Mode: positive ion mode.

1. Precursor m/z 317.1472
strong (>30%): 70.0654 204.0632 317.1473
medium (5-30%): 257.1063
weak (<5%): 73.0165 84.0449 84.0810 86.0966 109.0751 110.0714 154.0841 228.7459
Tentatively H-Leu-Tyr-OH, CC(C)CC(N)C(=O)NC(Cc1ccc(O)cc1)C(=O)O or a related isomer (C15H22N2O4, [M+Na]+). Retention 70 s.
Peaks:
  m/z 70.0654 C4H8N+
  m/z 84.0449 C4H6NO+
  m/z 84.0810 C5H10N+
  m/z 86.0966 C5H12N+
  m/z 154.0841 C6H13NNaO2+ loss of C9H9NO2
  m/z 204.0632 C9H11NNaO3+ loss of C6H11NO
  m/z 317.1473 C15H22N2NaO4+ (precursor)
Chance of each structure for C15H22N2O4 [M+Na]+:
  H-Leu-Tyr-OH, CC(C)CC(N)C(=O)NC(Cc1ccc(O)cc1)C(=O)O (9%)
  Ile-Tyr, CCC(C)C(N)C(=O)NC(Cc1ccc(O)cc1)C(=O)O (9%)
  H-Tyr-Leu-OH, CC(C)CC(NC(=O)C(N)Cc1ccc(O)cc1)C(=O)O (9%)
  H-Tyr-Ile-OH, CCC(C)C(NC(=O)C(N)Cc1ccc(O)cc1)C(=O)O (5%)
  none of these (68%)

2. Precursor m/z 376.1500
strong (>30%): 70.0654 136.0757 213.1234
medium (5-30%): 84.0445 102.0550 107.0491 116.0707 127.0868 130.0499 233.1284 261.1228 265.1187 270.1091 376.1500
Ion C18H22N3O6+, likely [M+H]+ of C18H21N3O6; structure open. Retention 71 s.
Peaks:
  m/z 70.0654 C4H8N+
  m/z 84.0445 C4H6NO+
  m/z 102.0550 C4H8NO2+
  m/z 107.0491 C7H7O+
  m/z 116.0707 C5H10NO2+
  m/z 127.0868 C6H11N2O+
  m/z 130.0499 C5H8NO3+
  m/z 136.0757 C8H10NO+
  m/z 213.1234 C10H17N2O3+ loss of C8H5NO3
  m/z 233.1284 C13H17N2O2+ loss of C5H5NO4
  m/z 261.1228 C14H17N2O3+ loss of C4H5NO3
  m/z 265.1187 C13H17N2O4+ loss of C5H5NO2
  m/z 270.1091 C11H16N3O5+ loss of C7H6O
  m/z 376.1500 C18H22N3O6+ (precursor)
Chance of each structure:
  O=C(O)CC1NC(=O)C(Cc2ccc(O)cc2)NC(=O)C2CCCN2C1=O as [M+H]+ (in silico) (8%)
  Tyr-Asp-Pro, NC(Cc1ccc(O)cc1)C(=O)NC(CC(=O)O)C(=O)N1CCCC1C(=O)O as [M+H-H2O]+ (4%)
  none of these (88%)

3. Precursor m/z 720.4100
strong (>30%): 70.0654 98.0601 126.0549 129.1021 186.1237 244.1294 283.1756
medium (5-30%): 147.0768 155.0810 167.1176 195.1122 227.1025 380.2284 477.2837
By mass alone: 147.0768 C5H11N2O3+, 129.1021 C6H13N2O+, 126.0549 C6H8NO2+, 98.0601 C5H8NO+, 70.0654 C4H8N+. Possible markers: 70.0654 (proline immonium). Tentative formulas, best first: C34H62N3O11S+ 0.18. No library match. Retention 77 s.

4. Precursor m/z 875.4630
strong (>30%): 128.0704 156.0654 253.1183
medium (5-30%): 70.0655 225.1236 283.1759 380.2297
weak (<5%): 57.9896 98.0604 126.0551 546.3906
By mass alone: 156.0654 C7H10NO3+, 128.0704 C6H10NO2+, 70.0655 C4H8N+. Possible markers: 70.0655 (proline immonium). Formula: undetermined. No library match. Retention 91 s.

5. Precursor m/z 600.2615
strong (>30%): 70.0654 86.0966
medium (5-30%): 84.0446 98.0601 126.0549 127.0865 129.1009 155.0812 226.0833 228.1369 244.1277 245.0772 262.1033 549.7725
Ion C24H38N7O11+, likely [M+H]+ of C24H37N7O11; structure open. This scan alone may not settle the call. Retention 101 s.
Peaks:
  m/z 70.0654 C4H8N+
  m/z 84.0446 C4H6NO+
  m/z 86.0966 C5H12N+
  m/z 98.0601 C5H8NO+
  m/z 126.0549 C6H8NO2+
  m/z 127.0865 C6H11N2O+
  m/z 155.0812 C7H11N2O2+
  m/z 226.0833 C10H8N7+
  m/z 262.1033 C9H16N3O6+

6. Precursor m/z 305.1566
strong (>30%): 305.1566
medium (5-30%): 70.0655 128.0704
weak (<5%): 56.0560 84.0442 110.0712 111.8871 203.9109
By mass alone: 110.0712 C5H8N3+, 84.0442 C4H6NO+, 70.0655 C4H8N+. Possible markers: 70.0655 (proline immonium). Tentative formulas, best first: C10H21N6O5+ 0.36. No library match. Retention 102 s.

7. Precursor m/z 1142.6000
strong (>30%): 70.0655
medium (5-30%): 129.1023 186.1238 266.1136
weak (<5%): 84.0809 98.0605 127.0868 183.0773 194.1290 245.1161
By mass alone: 129.1023 C6H13N2O+, 70.0655 C4H8N+. Possible markers: 70.0655 (proline immonium). Formula: undetermined. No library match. Retention 122 s.

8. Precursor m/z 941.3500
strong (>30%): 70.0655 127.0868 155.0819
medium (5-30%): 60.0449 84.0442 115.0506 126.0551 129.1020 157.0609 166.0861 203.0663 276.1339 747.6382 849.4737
By mass alone: 157.0609 C6H9N2O3+, 155.0819 C7H11N2O2+, 127.0868 C6H11N2O+, 126.0551 C6H8NO2+, 115.0506 C4H7N2O2+, 84.0442 C4H6NO+, 70.0655 C4H8N+, 60.0449 C2H6NO+. Possible markers: 70.0655 (proline immonium). Formula: undetermined. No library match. Retention 124 s.

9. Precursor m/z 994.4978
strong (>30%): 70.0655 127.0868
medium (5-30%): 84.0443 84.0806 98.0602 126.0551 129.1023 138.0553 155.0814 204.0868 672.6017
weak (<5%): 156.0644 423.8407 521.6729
By mass alone: 155.0814 C7H11N2O2+, 138.0553 C7H8NO2+, 129.1023 C6H13N2O+, 127.0868 C6H11N2O+, 126.0551 C6H8NO2+, 98.0602 C5H8NO+, 84.0806 C5H10N+, 84.0443 C4H6NO+, 70.0655 C4H8N+. Possible markers: 70.0655 (proline immonium). Formula: undetermined. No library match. Retention 130 s.

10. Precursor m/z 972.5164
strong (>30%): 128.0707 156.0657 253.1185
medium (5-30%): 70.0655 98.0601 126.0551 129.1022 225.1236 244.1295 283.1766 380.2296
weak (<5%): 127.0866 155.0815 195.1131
By mass alone: 156.0657 C7H10NO3+, 129.1022 C6H13N2O+, 128.0707 C6H10NO2+, 126.0551 C6H8NO2+, 98.0601 C5H8NO+, 70.0655 C4H8N+. Possible markers: 70.0655 (proline immonium). Formula: undetermined. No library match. Retention 130 s.

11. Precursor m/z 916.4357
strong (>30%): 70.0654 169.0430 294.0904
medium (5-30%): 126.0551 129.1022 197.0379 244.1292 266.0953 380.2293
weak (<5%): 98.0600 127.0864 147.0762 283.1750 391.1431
By mass alone: 129.1022 C6H13N2O+, 126.0551 C6H8NO2+, 70.0654 C4H8N+. Possible markers: 70.0654 (proline immonium). Formula: undetermined. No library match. Retention 140 s.

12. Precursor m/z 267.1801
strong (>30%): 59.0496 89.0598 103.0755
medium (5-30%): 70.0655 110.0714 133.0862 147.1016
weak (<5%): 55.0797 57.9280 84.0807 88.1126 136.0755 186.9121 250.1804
By mass alone: 147.1016 C7H15O3+, 133.0862 C6H13O3+, 110.0714 C5H8N3+, 103.0755 C5H11O2+, 89.0598 C4H9O2+, 70.0655 C4H8N+, 59.0496 C3H7O+. Possible markers: 133.0862 (polyethylene glycol unit), 110.0714 (histidine immonium), 89.0598 (polyethylene glycol unit). Formula: undetermined. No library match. Retention 147 s.

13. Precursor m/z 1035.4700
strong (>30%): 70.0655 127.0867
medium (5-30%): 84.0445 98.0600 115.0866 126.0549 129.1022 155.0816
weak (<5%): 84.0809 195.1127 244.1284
By mass alone: 155.0816 C7H11N2O2+, 129.1022 C6H13N2O+, 127.0867 C6H11N2O+, 126.0549 C6H8NO2+, 115.0866 C5H11N2O+, 98.0600 C5H8NO+, 84.0445 C4H6NO+, 70.0655 C4H8N+. Possible markers: 70.0655 (proline immonium). Formula: undetermined. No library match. Retention 152 s.

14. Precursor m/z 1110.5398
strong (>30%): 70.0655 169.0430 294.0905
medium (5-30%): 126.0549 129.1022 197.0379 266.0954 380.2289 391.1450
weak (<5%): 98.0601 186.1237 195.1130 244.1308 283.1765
By mass alone: 129.1022 C6H13N2O+, 126.0549 C6H8NO2+, 70.0655 C4H8N+. Possible markers: 70.0655 (proline immonium). Formula: undetermined. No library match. Retention 155 s.

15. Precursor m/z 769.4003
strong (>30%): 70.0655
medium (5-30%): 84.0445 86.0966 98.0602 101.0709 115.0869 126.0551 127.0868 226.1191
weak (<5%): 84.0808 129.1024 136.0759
By mass alone: 127.0868 C6H11N2O+, 126.0551 C6H8NO2+, 115.0869 C5H11N2O+, 101.0709 C4H9N2O+, 98.0602 C5H8NO+, 86.0966 C5H12N+, 84.0445 C4H6NO+, 70.0655 C4H8N+. Possible markers: 86.0966 (leucine or isoleucine immonium), 70.0655 (proline immonium). Formula: undetermined. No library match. Retention 156 s.

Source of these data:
Species: Homo sapiens
Mass spectrometer: Q Exactive
Preparation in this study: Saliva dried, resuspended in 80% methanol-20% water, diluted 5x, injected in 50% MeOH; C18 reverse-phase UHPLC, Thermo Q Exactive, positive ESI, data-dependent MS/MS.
Material: saliva
Time: 10:00 h
Extract: 80% methanol
Data set: SEED - Saliva Dataset
